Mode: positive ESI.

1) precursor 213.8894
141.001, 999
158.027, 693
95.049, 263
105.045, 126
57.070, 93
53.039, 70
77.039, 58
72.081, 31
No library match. No confident formula. tR 6.2 min. CE 30.

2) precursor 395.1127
198.060, 999
196.064, 280 C6H14NO4S+
200.063, 216
197.067, 118
199.063, 99
Best ion formula, uncertain: C12H25F2N2O6S2+. This ion alone may not settle the call. (p = 0.61). tR 6.3 min. CE 30.

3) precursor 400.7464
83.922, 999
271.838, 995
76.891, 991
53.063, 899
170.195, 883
Reads as inorganic or metal-containing ion. (p = 0.65). tR 6.3 min. CE 30.

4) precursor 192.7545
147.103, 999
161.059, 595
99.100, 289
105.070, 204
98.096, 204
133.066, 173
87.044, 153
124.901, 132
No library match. No confident formula. tR 6.3 min. CE 30.

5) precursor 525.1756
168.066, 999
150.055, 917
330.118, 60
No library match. Formula candidates: C20H33N2O12S+ (score 0.36, explains 100%). Fragments with one fitting formula: 168.066 C8H10NO3+. tR 6.4 min. CE 30.

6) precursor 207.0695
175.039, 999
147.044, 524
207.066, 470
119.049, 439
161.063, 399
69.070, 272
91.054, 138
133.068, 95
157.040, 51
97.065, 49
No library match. No confident formula. Neutral losses: CH2O2 to 161.063. Fragments with one fitting formula: 91.054 C7H7+, 69.070 C5H9+. tR 6.4 min. CE 30.

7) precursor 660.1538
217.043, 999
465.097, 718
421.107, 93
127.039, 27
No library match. Formula candidates: C23H35NO19P+ (score 0.10, explains 100%). tR 6.5 min. CE 30.

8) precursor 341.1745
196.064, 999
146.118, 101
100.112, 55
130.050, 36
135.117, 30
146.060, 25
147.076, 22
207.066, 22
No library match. Formula candidates: C13H29N2O6S+ (score 0.09, explains 89%). Fragments with one fitting formula: 146.118 C7H16NO2+, 100.112 C6H14N+. tR 6.5 min. CE 30.

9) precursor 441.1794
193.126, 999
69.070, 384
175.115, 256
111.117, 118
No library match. Formula candidates: C18H33O10S+ (score 0.23, explains 96%). Fragments with one fitting formula: 111.117 C8H15+, 69.070 C5H9+. tR 6.5 min. CE 30.

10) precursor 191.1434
191.143, 999 C13H19O+ precursor
117.037, 437
123.081, 418 C8H11O+ (C5H8 lost)
121.101, 362 C9H13+ (C4H6O lost)
173.133, 359 C13H17+ (H2O lost)
71.049, 310 C4H7O+
109.101, 235 C8H13+ (C5H6O lost)
107.086, 211 C8H11+ (C5H8O lost)
76.039, 191
131.086, 184 C10H11+ (C3H8O lost)
The ion is C13H19O+. (p = 1.00). tR 6.7 min. CE 30.
Chance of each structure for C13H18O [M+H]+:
  0.09 4-(2,6,6-trimethylcyclohex-2-en-1-ylidene)but-3-en-2-one, CC(=O)C=C=C1C(C)=CCCC1(C)C
  0.04 4-(6,6-dimethyl-2-bicyclo[3.1.1]hept-2-enyl)but-3-en-2-one, CC(=O)C=CC1=CCC2CC1C2(C)C
  0.87 something else

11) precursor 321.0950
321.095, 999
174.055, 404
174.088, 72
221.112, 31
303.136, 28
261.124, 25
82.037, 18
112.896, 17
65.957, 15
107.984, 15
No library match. Formula candidates: C12H13N6O5+ (score 0.25, explains 48%). Fragments with one fitting formula: 174.088 C6H12N3O3+. tR 6.7 min. CE 30.

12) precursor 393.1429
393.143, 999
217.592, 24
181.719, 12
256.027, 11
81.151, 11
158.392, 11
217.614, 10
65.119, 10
The ion is C17H26KN2O6+. This ion alone may not settle the call. tR 6.7 min. CE 30.

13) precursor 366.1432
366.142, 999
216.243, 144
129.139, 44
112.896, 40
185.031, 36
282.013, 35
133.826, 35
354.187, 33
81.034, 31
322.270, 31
Best ion formula, uncertain: C15H25KN3O5+. This ion alone may not settle the call. tR 6.7 min. CE 30.

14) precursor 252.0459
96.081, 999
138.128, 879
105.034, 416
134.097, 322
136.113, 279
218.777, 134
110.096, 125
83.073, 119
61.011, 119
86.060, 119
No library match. No confident formula. tR 6.7 min. CE 30.

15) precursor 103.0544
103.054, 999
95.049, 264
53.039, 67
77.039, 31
The ion is C8H7+. May be an in-source fragment. tR 6.8 min. CE 30.

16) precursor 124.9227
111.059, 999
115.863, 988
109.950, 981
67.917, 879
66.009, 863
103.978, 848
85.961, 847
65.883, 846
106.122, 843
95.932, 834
Reads as inorganic or metal-containing ion. (p = 0.65). tR 6.9 min. CE 30.

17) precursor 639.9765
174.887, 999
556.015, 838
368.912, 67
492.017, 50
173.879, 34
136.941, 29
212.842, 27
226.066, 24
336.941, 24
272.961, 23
Reads as inorganic or metal-containing ion. (p = 0.80). tR 6.9 min. CE 30.

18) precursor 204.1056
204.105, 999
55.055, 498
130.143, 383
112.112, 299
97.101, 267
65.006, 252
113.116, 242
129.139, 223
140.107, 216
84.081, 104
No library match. No confident formula. Fragments with one fitting formula: 140.107 C8H14NO+, 112.112 C7H14N+, 97.101 C7H13+, 84.081 C5H10N+, 55.055 C4H7+. tR 6.9 min. CE 30.

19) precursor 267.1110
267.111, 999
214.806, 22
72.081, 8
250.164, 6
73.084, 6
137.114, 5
The ion is C11H20KN2O3+. This ion alone may not settle the call. tR 7.1 min. CE 30.

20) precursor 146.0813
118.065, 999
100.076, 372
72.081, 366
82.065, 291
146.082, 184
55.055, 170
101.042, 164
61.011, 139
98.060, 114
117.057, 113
C6H12NO3+; most likely C6H11NO3 as [M+H]+. No structure assigned. The spectrum may be mixed. tR 7.2 min. CE 30.

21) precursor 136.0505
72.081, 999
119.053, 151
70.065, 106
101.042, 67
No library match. No confident formula. Fragments with one fitting formula: 72.081 C4H10N+, 70.065 C4H8N+. The spectrum may be mixed. tR 7.3 min. CE 30.

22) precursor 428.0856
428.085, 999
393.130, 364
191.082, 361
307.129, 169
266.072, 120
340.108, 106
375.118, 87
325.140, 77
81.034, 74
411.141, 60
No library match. No confident formula. Fragments with one fitting formula: 81.034 C5H5O+. tR 7.3 min. CE 30.

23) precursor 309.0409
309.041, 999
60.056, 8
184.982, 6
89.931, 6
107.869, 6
Reads as inorganic or metal-containing ion. (p = 0.65). tR 7.3 min. CE 30.

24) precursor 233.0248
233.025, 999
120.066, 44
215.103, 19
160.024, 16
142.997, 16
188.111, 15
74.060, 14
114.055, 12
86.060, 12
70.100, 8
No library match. No confident formula. tR 7.4 min. CE 30.

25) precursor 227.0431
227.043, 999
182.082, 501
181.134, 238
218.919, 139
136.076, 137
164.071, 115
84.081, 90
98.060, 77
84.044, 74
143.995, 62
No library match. No confident formula. Fragments with one fitting formula: 84.044 C4H6NO+. tR 7.4 min. CE 30.

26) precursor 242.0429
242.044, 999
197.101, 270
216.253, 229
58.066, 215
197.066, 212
Best ion formula, uncertain: C6H13NO7P+. This ion alone may not settle the call. The spectrum may be mixed. tR 7.4 min. CE 30.

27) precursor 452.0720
210.062, 999
142.069, 450 C7H12NS+
97.089, 315
143.076, 279
96.081, 104 C6H10N+
61.011, 60 C2H5S+
67.054, 38
85.028, 37
69.070, 37
84.081, 33
[M+H]+ of C13H25NO10S3, probably (Methylsulfinyl)pentyl glucosinolate, C[S+]([O-])CCCCCC(=NOS(=O)(=O)O)SC1OC(CO)C(O)C(O)C1O. Likely class: Organooxygen compounds. (p = 0.87). tR 7.5 min. CE 30.
Chance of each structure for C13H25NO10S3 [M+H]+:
  0.87 (Methylsulfinyl)pentyl glucosinolate, C[S+]([O-])CCCCCC(=NOS(=O)(=O)O)SC1OC(CO)C(O)C(O)C1O
  0.13 something else

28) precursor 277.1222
277.122, 999 C11H21N2O4S+ precursor
131.053, 317 C6H11OS+
130.050, 182 C5H8NO3+
148.061, 137 C5H10NO4+
84.045, 136 C4H6NO+
102.055, 115 C4H8NO2+
130.068, 59 C6H12NS+
85.029, 48 C4H5O2+
82.065, 39 C5H8N+
103.058, 25
C11H21N2O4S+; most likely C11H20N2O4S as [M+H]+. No structure assigned. Likely class: Carboxylic acids and derivatives. (p = 0.79). tR 7.5 min. CE 30.

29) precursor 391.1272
391.127, 999 C20H20N2NaO5+ precursor
347.133, 35
149.023, 34 C8H5O3+
143.082, 28 C6H11N2O2+
374.100, 26 C20H17NNaO5+ (NH3 lost)
364.694, 7
Best ion formula, uncertain: C20H20N2NaO5+. This scan alone may not settle the call. (p = 0.84). tR 7.5 min. CE 30.

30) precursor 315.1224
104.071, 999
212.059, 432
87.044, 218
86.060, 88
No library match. Formula candidates: C10H23N2O7S+ (score 0.14, explains 100%). Fragments with one fitting formula: 104.071 C4H10NO2+, 87.044 C4H7O2+, 86.060 C4H8NO+. tR 7.6 min. CE 30.

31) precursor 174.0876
114.055, 999 C5H8NO2+ (CH4N2O lost)
70.065, 383 C4H8N+
174.087, 300 C6H12N3O3+ precursor
110.097, 104
71.049, 73 C4H7O+
60.056, 52
93.070, 32
112.087, 29
115.039, 22
69.070, 22
[M+H]+ of C6H11N3O3; best candidate, uncertain: 2-oxoarginine, N=C(N)NCCCC(=O)C(=O)O. Likely class: Carboxylic acids and derivatives. (p = 0.70). tR 7.8 min. CE 30.
Chance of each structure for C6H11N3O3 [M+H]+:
  0.70 2-oxoarginine, N=C(N)NCCCC(=O)C(=O)O
  0.30 something else

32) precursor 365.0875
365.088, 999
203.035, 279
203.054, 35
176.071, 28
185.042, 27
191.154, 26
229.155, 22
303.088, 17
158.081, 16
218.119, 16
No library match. No confident formula. Neutral losses: C6H10O5 to 203.035. Fragments with one fitting formula: 158.081 C7H12NO3+. tR 7.8 min. CE 30.

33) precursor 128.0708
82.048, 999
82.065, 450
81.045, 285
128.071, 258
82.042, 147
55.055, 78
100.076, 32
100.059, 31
Best ion formula, uncertain: C6H10NO2+. May be an in-source fragment. Much of the strong signal is not assigned to this ion. The spectrum may be mixed. tR 7.8 min. CE 30.

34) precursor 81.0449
81.045, 999 C4H5N2+ precursor
54.034, 393 C3H4N+ (HCN lost)
52.019, 24 C3H2N+ (CH3N lost)
53.039, 23
C4H5N2+; most likely C4H4N2 as [M+H]+. No structure assigned. (p = 0.87). tR 7.8 min. CE 30.
Chance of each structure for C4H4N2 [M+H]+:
  0.56 Pyridazine, c1ccnnc1
  0.05 Pyrimidine, c1cncnc1
  0.04 Pyrazine, c1cnccn1
  0.35 something else

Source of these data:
Species: Arabidopsis thaliana
Acquired on: Thermo Q Exactive HF hybrid Orbitrap
Run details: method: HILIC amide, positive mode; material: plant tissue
Project: Arabidopsis Nit1 knockout metabolomics
Repository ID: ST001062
